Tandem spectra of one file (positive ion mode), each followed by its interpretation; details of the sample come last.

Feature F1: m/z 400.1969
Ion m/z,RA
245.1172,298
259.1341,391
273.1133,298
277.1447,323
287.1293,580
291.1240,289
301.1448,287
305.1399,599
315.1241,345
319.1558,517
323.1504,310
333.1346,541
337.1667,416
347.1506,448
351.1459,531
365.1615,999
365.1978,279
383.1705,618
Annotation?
Ion C19H30NO8+, likely [M+NH4]+ of C19H26O8; structure open. Retention time: 395 s.

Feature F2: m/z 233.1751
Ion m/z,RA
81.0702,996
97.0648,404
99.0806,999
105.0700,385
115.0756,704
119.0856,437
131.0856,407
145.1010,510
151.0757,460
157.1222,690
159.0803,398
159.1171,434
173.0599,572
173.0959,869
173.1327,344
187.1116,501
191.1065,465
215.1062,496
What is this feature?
Ion formula probably C12H25O4+. Retention time: 382 s.

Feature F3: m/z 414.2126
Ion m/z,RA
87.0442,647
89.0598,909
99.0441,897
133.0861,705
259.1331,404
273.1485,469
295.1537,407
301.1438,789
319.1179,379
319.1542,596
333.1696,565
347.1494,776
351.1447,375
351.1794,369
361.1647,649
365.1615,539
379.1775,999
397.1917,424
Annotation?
Ion C20H32NO8+, likely [M+NH4]+ of C20H28O8; structure open. Retention time: 403 s.
Annotated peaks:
- 361.1647: C20H25O6+ (loss of 2 H2O + NH3)
- 351.1794: C19H27O6+ (loss of CH5NO2)
- 351.1447: C18H23O7+ (loss of C2H9NO)
- 347.1494: C19H23O6+ (loss of CH9NO2)
- 333.1696: C19H25O5+ (loss of CH7NO3)
- 319.1542: C18H23O5+ (loss of C2H9NO3)
- 319.1179: C17H19O6+ (loss of C3H13NO2)
- 301.1438: C18H21O4+ (loss of C2H11NO4)
- 295.1537: C16H23O5+ (loss of C4H9NO3)
- 273.1485: C17H21O3+ (loss of C3H11NO5)
- 133.0861: C6H13O3+
- 99.0441: C5H7O2+
- 89.0598: C4H9O2+
- 87.0442: C4H7O2+

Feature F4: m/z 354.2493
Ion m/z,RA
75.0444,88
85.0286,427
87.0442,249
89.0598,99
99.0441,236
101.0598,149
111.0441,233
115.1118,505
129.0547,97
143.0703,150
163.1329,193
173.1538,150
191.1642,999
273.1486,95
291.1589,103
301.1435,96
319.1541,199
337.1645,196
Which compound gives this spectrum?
Ion C16H36NO7+, likely [M+NH4]+ of C16H32O7; structure open. Retention time: 392 s.
Annotated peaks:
- 191.1642: C10H23O3+ (loss of C6H13NO4)
- 173.1538: C10H21O2+ (loss of C6H15NO5)
- 163.1329: C8H19O3+ (loss of C8H17NO4)
- 143.0703: C7H11O3+
- 129.0547: C6H9O3+
- 115.1118: C7H15O+
- 111.0441: C6H7O2+
- 101.0598: C5H9O2+
- 99.0441: C5H7O2+
- 89.0598: C4H9O2+
- 87.0442: C4H7O2+
- 85.0286: C4H5O2+
- 75.0444: C3H7O2+

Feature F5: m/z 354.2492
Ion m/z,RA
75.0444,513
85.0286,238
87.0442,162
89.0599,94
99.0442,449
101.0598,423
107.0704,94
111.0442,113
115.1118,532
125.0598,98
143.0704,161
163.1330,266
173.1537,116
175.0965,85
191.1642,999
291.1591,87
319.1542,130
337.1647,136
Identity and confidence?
Ion C16H36NO7+, likely [M+NH4]+ of C16H32O7; structure open. Retention time: 383 s.
Annotated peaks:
- 191.1642: C10H23O3+ (loss of C6H13NO4)
- 175.0965: C8H15O4+ (loss of C8H21NO3)
- 173.1537: C10H21O2+ (loss of C6H15NO5)
- 163.1330: C8H19O3+ (loss of C8H17NO4)
- 143.0704: C7H11O3+
- 125.0598: C7H9O2+
- 115.1118: C7H15O+
- 111.0442: C6H7O2+
- 107.0704: C4H11O3+
- 101.0598: C5H9O2+
- 99.0442: C5H7O2+
- 89.0599: C4H9O2+
- 87.0442: C4H7O2+
- 85.0286: C4H5O2+
- 75.0444: C3H7O2+

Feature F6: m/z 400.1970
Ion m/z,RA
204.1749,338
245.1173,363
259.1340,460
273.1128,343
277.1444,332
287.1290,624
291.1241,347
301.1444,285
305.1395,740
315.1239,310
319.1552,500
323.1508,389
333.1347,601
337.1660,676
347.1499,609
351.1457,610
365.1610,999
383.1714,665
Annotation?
Composition C19H30NO8+; not identified further. Retention time: 389 s.

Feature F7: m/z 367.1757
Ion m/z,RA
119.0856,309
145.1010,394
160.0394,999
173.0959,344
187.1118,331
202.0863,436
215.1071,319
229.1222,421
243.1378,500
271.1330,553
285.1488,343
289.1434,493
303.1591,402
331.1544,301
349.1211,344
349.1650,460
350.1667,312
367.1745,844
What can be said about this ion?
Ion C19H27O7+, likely [M+H]+ of C19H26O7; structure open. Retention time: 402 s.
Annotated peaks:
- 367.1745: C19H27O7+ precursor
- 349.1650: C19H25O6+ (loss of H2O)
- 331.1544: C19H23O5+ (loss of 2 H2O)
- 303.1591: C18H23O4+ (loss of CH2O2 + H2O)
- 289.1434: C17H21O4+ (loss of C2H6O3)
- 285.1488: C18H21O3+ (loss of CH6O4)
- 271.1330: C17H19O3+ (loss of C2H8O4)
- 243.1378: C16H19O2+ (loss of C3H8O5)
- 229.1222: C15H17O2+ (loss of C4H10O5)
- 215.1071: C14H15O2+ (loss of C5H12O5)
- 187.1118: C13H15O+ (loss of C6H12O6)
- 173.0959: C12H13O+ (loss of C7H14O6)
- 145.1010: C11H13+
- 119.0856: C9H11+

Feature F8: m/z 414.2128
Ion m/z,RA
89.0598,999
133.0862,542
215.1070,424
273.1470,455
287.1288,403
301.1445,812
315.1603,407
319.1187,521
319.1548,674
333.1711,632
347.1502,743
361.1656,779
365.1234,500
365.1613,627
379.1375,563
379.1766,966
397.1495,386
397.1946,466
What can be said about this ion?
Ion C20H32NO8+, likely [M+NH4]+ of C20H28O8; structure open. Retention time: 394 s.

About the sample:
Source given for the study: environmental samples
Instrument: Q Exactive
Preparation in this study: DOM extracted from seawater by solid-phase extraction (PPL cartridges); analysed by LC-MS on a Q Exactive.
Run details: material: coral reef seawater dissolved organic matter; extract: solid-phase extraction (PPL); method: Q Exactive LC-MS; setting: coral reef
Study: DOM - Curacao Coral Reef
MassIVE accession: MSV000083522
